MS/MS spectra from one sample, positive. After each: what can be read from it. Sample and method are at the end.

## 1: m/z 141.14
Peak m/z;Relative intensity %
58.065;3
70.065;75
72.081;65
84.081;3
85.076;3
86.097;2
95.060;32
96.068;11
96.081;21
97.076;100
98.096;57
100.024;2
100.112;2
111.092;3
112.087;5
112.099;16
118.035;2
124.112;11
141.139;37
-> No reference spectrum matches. No formula scored well. Low-mass fragments fit 98.096 C6H12N+, 97.076 C5H9N2+, 96.081 C6H10N+, 72.081 C4H10N+, 70.065 C4H8N+. It comes off at 12.0 min.

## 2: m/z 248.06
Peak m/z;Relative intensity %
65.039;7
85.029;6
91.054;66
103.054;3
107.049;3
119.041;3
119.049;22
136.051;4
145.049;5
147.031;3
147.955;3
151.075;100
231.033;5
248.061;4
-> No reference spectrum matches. No formula scored well. Low-mass fragments fit 91.054 C7H7+, 85.029 C4H5O2+, 65.039 C5H5+. It comes off at 12.0 min.

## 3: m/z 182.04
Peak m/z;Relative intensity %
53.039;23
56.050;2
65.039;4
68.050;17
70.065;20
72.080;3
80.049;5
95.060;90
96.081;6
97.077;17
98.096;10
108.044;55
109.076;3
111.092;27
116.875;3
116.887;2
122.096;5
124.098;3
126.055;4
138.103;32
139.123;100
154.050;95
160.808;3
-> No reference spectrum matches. No formula scored well. Low-mass fragments fit 108.044 C6H6NO+, 80.049 C5H6N+, 68.050 C4H6N+, 53.039 C4H5+. It comes off at 12.0 min.

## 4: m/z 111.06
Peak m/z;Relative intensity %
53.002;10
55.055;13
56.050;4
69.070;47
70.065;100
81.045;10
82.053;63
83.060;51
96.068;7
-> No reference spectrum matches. No formula scored well. It comes off at 12.0 min.

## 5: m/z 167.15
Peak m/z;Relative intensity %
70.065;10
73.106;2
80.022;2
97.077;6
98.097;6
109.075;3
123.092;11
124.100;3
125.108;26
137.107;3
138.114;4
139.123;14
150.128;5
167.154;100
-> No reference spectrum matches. No formula scored well. It comes off at 12.0 min.

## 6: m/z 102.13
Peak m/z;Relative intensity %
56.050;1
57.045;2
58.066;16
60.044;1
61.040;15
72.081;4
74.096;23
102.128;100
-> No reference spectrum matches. No formula scored well. Low-mass fragments fit 58.066 C3H8N+. It comes off at 12.0 min.

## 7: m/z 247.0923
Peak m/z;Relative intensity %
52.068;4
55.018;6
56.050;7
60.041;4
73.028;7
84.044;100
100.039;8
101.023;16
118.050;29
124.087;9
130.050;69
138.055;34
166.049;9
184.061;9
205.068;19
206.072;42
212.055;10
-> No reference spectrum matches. No formula scored well. Low-mass fragments fit 138.055 C7H8NO2+, 130.050 C5H8NO3+, 118.050 C4H8NO3+, 101.023 C4H5O3+, 84.044 C4H6NO+. It comes off at 12.0 min.

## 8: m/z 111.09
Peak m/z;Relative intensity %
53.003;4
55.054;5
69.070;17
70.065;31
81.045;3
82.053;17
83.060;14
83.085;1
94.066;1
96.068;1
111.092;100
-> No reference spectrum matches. No formula scored well. Low-mass fragments fit 83.060 C4H7N2+, 81.045 C4H5N2+, 70.065 C4H8N+, 69.070 C5H9+, 55.054 C4H7+. It comes off at 12.0 min.

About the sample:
Sample origin: Homo sapiens
Mass spectrometer: Q Exactive
Study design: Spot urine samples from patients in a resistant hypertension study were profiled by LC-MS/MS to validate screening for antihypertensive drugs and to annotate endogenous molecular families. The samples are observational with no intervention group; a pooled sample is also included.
Sample metadata: method: pHILIC, Q Exactive, positive mode MS/MS; smoking: NonSmoker; material: urine; clinical group: resistant hypertension patients; extract: chloroform/methanol/water (1:3:1)
Study: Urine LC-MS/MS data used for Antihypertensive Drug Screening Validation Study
